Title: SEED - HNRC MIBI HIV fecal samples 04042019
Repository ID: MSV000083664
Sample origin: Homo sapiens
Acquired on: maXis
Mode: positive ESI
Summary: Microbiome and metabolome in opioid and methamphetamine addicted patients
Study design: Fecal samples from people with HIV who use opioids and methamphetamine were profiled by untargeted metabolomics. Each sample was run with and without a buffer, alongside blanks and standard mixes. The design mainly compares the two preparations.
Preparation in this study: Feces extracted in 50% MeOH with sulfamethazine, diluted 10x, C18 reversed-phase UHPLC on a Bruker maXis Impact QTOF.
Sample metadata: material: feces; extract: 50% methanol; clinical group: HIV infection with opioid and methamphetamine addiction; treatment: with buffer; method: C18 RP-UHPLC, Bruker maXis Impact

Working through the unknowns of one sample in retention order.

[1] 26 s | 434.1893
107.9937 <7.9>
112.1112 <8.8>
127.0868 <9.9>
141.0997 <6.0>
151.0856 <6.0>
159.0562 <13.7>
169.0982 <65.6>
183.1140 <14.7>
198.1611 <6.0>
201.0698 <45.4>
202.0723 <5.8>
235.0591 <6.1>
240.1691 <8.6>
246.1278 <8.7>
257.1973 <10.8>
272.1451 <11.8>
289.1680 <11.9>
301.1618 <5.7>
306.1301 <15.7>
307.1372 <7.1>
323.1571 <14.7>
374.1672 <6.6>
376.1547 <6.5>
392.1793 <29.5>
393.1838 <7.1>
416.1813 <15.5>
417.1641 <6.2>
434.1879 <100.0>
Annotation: Ion C17H32N5O4S2+, likely [M+H]+ of C17H31N5O4S2; structure open. This scan alone may not settle the call.
Peak assignments: 434.1879 C17H32N5O4S2+ (precursor); 417.1641 C17H29N4O4S2+ (NH3 lost); 416.1813 C17H30N5O3S2+ (H2O lost); 392.1793 C15H30N5O3S2+ (C2H2O lost); 374.1672 C15H28N5O2S2+ (C2H4O2 lost); 301.1618 C14H25N2O3S+; 257.1973 C12H25N4O2+; 246.1278 C10H20N3O2S+; 240.1691 C7H22N5O4+; 198.1611 C10H20N3O+; 183.1140 C9H15N2O2+; 169.0982 C8H13N2O2+; 159.0562 C9H7N2O+; 127.0868 C6H11N2O+; 112.1112 C7H14N+; 107.9937 C2H6NS2+

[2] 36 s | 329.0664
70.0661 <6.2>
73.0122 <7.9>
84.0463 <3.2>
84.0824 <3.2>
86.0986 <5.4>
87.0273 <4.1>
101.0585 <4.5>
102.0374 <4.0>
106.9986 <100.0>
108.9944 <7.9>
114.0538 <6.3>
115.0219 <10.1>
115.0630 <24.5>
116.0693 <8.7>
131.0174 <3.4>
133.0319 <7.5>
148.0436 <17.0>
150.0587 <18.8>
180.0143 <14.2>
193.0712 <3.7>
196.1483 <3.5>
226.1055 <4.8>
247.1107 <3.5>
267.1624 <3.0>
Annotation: Ion C10H21N2O4S3+, likely [M+H]+ of C10H20N2O4S3; structure open. Class: Carboxylic acids and derivatives.
Peak assignments: 180.0143 C5H10NO2S2+; 150.0587 C5H12NO2S+; 148.0436 C5H10NO2S+; 133.0319 C5H9O2S+; 115.0219 C5H7OS+; 108.9944 C2H5O3S+; 106.9986 C3H7S2+; 102.0374 C4H8NS+; 101.0585 C5H9O2+; 87.0273 C4H7S+; 73.0122 C3H5S+; 70.0661 C4H8N+
Possible structures for C10H20N2O4S3 [M+H]+ (probability): CC(C)(SSSC(C)(C)C(N)C(=O)O)C(N)C(=O)O: 45%; CC(C)(S)C(NSNC(C(=O)O)C(C)(C)S)C(=O)O (in silico): 6%; other: 49%

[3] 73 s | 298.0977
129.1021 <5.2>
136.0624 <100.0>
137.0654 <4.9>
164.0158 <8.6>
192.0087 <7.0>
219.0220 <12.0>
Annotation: Tentatively 5'-methylthioadenosine, CSCC1OC(n2cnc3c(N)ncnc32)C(O)C1O or a related isomer (C11H15N5O3S, [M+H]+). This scan alone may not settle the call.
Peak assignments: 219.0220 C10H7N2O2S+ (CH9N3O lost); 136.0624 C5H6N5+; 129.1021 C6H13N2O+
Possible structures for C11H15N5O3S [M+H]+ (probability): 5'-methylthioadenosine, CSCC1OC(n2cnc3c(N)ncnc32)C(O)C1O: 31%; other: 69%

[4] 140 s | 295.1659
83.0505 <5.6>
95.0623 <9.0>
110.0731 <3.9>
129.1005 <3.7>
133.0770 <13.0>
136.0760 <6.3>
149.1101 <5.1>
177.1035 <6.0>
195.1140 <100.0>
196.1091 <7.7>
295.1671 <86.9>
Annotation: Ion formula probably C15H23N2O4+.
Peak assignments: 295.1671 C15H23N2O4+ (precursor); 195.1140 C10H15N2O2+; 177.1035 C10H13N2O+; 136.0760 C8H10NO+; 133.0770 C8H9N2+; 83.0505 C5H7O+

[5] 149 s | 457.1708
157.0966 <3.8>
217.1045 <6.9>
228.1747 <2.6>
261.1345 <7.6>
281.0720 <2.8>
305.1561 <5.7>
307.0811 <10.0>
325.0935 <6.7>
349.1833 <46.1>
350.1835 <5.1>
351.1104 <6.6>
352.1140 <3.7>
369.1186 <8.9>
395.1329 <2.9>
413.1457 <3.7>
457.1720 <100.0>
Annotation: Likely O=S(=O)(O)CCOCCOCCOCCOCCOCCOCCOCCO (C16H34O11S, [M+Na]+). Class: Organic sulfonic acids and derivatives.
Peak assignments: 457.1720 C16H34NaO11S+ (precursor); 395.1329 C14H28NaO9S+ (C2H6O2 lost); 369.1186 C12H26NaO9S+ (C4H8O2 lost); 349.1833 C14H30NaO8+; 305.1561 C12H26NaO7+
Possible structures for C16H34O11S [M+Na]+ (probability): O=S(=O)(O)CCOCCOCCOCCOCCOCCOCCOCCO: 76%; other: 24%

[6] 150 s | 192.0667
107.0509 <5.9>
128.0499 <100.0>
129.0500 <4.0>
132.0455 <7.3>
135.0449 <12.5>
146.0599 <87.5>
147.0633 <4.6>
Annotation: Likely (2-oxo-2,3-dihydro-1H-indol-3-yl)acetic acid, O=C(O)CC1C(O)=Nc2ccccc21 (C10H9NO3, [M+H]+). Class: Indoles and derivatives. This scan alone may not settle the call.
Peak assignments: 146.0599 C9H8NO+ (CH2O2 lost); 135.0449 C8H7O2+ (C2H3NO lost); 132.0455 C8H6NO+ (*C1C(O)=Nc2ccccc21); 128.0499 C9H6N+ (CH2O2 + H2O lost); 107.0509 C7H7O+ (C3H3NO2 lost)
Possible structures for C10H9NO3 [M+H]+ (probability): (2-oxo-2,3-dihydro-1H-indol-3-yl)acetic acid, O=C(O)CC1C(O)=Nc2ccccc21: 80%; other: 20%

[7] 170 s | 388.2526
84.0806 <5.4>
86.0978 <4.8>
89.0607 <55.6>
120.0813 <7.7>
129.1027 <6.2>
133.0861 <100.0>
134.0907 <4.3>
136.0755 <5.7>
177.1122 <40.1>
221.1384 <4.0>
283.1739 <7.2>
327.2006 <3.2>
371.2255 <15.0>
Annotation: Likely Octaethylene glycol, OCCOCCOCCOCCOCCOCCOCCOCCO (C16H34O9, [M+NH4]+). Class: Organooxygen compounds.
Peak assignments: 371.2255 C16H35O9+ (NH3 lost); 283.1739 C12H27O7+ (*OCCOCCOCCOCCOCCOCCO); 177.1122 C8H17O4+ (*CCOCCOCCOCCO); 133.0861 C6H13O3+ (*CCOCCOCCO); 89.0607 C4H9O2+ (*CCOCCO)
Possible structures for C16H34O9 [M+NH4]+ (probability): Octaethylene glycol, OCCOCCOCCOCCOCCOCCOCCOCCO: 87%; other: 13%

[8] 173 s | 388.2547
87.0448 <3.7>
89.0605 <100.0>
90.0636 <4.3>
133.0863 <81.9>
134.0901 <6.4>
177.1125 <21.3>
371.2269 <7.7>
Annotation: Likely Octaethylene glycol, OCCOCCOCCOCCOCCOCCOCCOCCO (C16H34O9, [M+NH4]+). Class: Organooxygen compounds.
Peak assignments: 371.2269 C16H35O9+ (NH3 lost); 177.1125 C8H17O4+ (*CCOCCOCCOCCO); 133.0863 C6H13O3+ (*CCOCCOCCO); 89.0605 C4H9O2+ (*CCOCCO)
Possible structures for C16H34O9 [M+NH4]+ (probability): Octaethylene glycol, OCCOCCOCCOCCOCCOCCOCCOCCO: 89%; other: 11%

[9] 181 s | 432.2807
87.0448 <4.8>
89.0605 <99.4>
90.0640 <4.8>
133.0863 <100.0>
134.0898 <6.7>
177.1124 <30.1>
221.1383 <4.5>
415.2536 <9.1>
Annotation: Likely Nonaethylene glycol, OCCOCCOCCOCCOCCOCCOCCOCCOCCO (C18H38O10, [M+NH4]+). Class: Organooxygen compounds.
Peak assignments: 415.2536 C18H39O10+ (NH3 lost); 221.1383 C10H21O5+ (*CCOCCOCCOCCOCCO); 177.1124 C8H17O4+ (*CCOCCOCCOCCO); 133.0863 C6H13O3+ (*CCOCCOCCO); 89.0605 C4H9O2+ (*CCOCCO); 87.0448 C4H7O2+
Possible structures for C18H38O10 [M+NH4]+ (probability): Nonaethylene glycol, OCCOCCOCCOCCOCCOCCOCCOCCOCCO: 88%; other: 12%

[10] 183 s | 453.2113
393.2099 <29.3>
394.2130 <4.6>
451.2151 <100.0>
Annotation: Ion formula probably C18H38KO10+. Another ion of the same compound would help confirm this. Some main peaks are unassigned, so the spectrum may be mixed.

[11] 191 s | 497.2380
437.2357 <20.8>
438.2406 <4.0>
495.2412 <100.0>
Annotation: Ion formula probably C20H42KO11+. Another ion of the same compound would help confirm this. Some main peaks are unassigned, so the spectrum may be mixed.

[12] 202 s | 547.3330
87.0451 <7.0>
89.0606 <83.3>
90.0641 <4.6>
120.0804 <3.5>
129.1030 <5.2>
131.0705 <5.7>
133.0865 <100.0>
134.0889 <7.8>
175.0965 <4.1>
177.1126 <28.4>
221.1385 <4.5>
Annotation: [M+H]+ of C24H50O13; best candidate, uncertain: dodecaethylene glycol, OCCOCCOCCOCCOCCOCCOCCOCCOCCOCCOCCOCCO. Class: Organooxygen compounds.
Peak assignments: 221.1385 C10H21O5+; 177.1126 C8H17O4+; 175.0965 C8H15O4+; 133.0865 C6H13O3+; 131.0705 C6H11O3+; 89.0606 C4H9O2+; 87.0451 C4H7O2+
Possible structures for C24H50O13 [M+H]+ (probability): dodecaethylene glycol, OCCOCCOCCOCCOCCOCCOCCOCCOCCOCCOCCOCCO: 69%; other: 31%

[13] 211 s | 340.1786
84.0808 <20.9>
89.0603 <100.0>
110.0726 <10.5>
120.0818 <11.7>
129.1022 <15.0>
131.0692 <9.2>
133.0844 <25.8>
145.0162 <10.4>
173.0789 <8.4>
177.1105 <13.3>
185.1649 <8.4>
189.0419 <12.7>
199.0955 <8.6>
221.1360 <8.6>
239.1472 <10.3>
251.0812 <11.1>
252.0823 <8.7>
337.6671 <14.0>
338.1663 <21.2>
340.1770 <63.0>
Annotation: Ion formula probably C14H30NO6S+. This scan alone may not settle the call.
Peak assignments: 340.1770 C14H30NO6S+ (precursor); 131.0692 C6H11O3+; 120.0818 C8H10N+; 89.0603 C4H9O2+; 84.0808 C5H10N+

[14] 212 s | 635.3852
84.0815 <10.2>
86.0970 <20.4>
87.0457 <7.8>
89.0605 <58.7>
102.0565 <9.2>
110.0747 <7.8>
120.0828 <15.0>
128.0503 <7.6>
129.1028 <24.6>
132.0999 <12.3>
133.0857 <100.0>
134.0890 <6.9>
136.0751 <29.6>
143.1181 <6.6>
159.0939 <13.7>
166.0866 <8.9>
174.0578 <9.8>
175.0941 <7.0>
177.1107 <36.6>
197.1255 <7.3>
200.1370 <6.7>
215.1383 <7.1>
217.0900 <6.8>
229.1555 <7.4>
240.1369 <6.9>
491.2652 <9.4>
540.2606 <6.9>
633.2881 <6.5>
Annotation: Small ions: 128.0503 C9H6N+, 102.0565 C4H8NO2+, 89.0605 C4H9O2+, 87.0457 C4H7O2+, 86.0970 C5H12N+, 84.0815 C5H10N+. No formula scored well. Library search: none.

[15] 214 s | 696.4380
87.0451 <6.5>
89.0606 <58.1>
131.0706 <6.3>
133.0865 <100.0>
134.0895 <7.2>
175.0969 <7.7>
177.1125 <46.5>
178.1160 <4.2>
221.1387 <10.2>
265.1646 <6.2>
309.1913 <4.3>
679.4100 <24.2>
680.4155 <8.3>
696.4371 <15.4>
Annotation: Likely HO-PEG15-OH, OCCOCCOCCOCCOCCOCCOCCOCCOCCOCCOCCOCCOCCOCCOCCO (C30H62O16, [M+NH4]+). Class: Organooxygen compounds.
Peak assignments: 696.4371 C30H66NO16+ (precursor); 679.4100 C30H63O16+ (NH3 lost); 309.1913 C14H29O7+ (*CCOCCOCCOCCOCCOCCOCCO); 265.1646 C12H25O6+ (*CCOCCOCCOCCOCCOCCO); 221.1387 C10H21O5+ (*CCOCCOCCOCCOCCO); 177.1125 C8H17O4+ (*CCOCCOCCOCCO); 175.0969 C8H15O4+; 133.0865 C6H13O3+ (*CCOCCOCCO); 131.0706 C6H11O3+; 89.0606 C4H9O2+ (*CCOCCO); 87.0451 C4H7O2+
Possible structures for C30H62O16 [M+NH4]+ (probability): HO-PEG15-OH, OCCOCCOCCOCCOCCOCCOCCOCCOCCOCCOCCOCCOCCOCCOCCO: 76%; other: 24%

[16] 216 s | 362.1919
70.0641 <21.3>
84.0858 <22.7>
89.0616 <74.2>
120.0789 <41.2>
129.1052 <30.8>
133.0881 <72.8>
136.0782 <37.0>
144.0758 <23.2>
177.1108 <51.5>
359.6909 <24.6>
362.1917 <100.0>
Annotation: Ion formula probably C15H28N3O7+. This spectrum alone may not be enough to confirm it.
Peak assignments: 362.1917 C15H28N3O7+ (precursor); 144.0758 C5H10N3O2+; 70.0641 C4H8N+
Possible structures for C15H27N3O7 [M+H]+ (probability): Ile-Glu-Thr, CCC(C)C(N)C(=O)NC(CCC(=O)O)C(=O)NC(C(=O)O)C(C)O: 14%; Leu-Glu-Thr, CC(C)CC(N)C(=O)NC(CCC(=O)O)C(=O)NC(C(=O)O)C(C)O: 3%; other: 83%

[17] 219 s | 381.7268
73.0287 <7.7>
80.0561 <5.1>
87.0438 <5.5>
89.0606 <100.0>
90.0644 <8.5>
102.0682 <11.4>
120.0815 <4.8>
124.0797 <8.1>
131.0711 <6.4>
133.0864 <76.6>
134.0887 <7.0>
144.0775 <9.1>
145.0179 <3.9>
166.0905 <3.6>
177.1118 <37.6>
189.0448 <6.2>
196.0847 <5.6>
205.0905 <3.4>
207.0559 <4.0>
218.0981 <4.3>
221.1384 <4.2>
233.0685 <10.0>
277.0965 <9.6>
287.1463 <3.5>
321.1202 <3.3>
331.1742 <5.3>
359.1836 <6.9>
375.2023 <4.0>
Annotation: Small ions: 89.0606 C4H9O2+, 87.0438 C4H7O2+, 73.0287 C3H5O2+. No formula scored well. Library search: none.

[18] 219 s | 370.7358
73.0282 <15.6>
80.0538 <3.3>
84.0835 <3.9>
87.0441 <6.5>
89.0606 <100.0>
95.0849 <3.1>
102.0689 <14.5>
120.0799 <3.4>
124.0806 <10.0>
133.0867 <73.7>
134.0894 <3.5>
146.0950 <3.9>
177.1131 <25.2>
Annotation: Small ions: 89.0606 C4H9O2+, 87.0441 C4H7O2+, 73.0282 C3H5O2+. No formula scored well. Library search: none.

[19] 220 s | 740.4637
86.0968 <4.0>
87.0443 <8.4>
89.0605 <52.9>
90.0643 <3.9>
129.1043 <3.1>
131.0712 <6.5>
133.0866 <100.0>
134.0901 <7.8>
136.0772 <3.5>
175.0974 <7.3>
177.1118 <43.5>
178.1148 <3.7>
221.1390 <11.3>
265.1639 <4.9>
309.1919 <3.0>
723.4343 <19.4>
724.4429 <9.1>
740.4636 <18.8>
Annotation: [M+NH4]+ of C32H66O17; best candidate, uncertain: HO-PEG16-OH, OCCOCCOCCOCCOCCOCCOCCOCCOCCOCCOCCOCCOCCOCCOCCOCCO. Class: Organooxygen compounds.
Peak assignments: 740.4636 C32H70NO17+ (precursor); 723.4343 C32H67O17+ (NH3 lost); 265.1639 C12H25O6+; 221.1390 C10H21O5+; 177.1118 C8H17O4+; 175.0974 C8H15O4+; 133.0866 C6H13O3+; 131.0712 C6H11O3+; 89.0605 C4H9O2+; 87.0443 C4H7O2+
Possible structures for C32H66O17 [M+NH4]+ (probability): HO-PEG16-OH, OCCOCCOCCOCCOCCOCCOCCOCCOCCOCCOCCOCCOCCOCCOCCOCCO: 68%; other: 32%
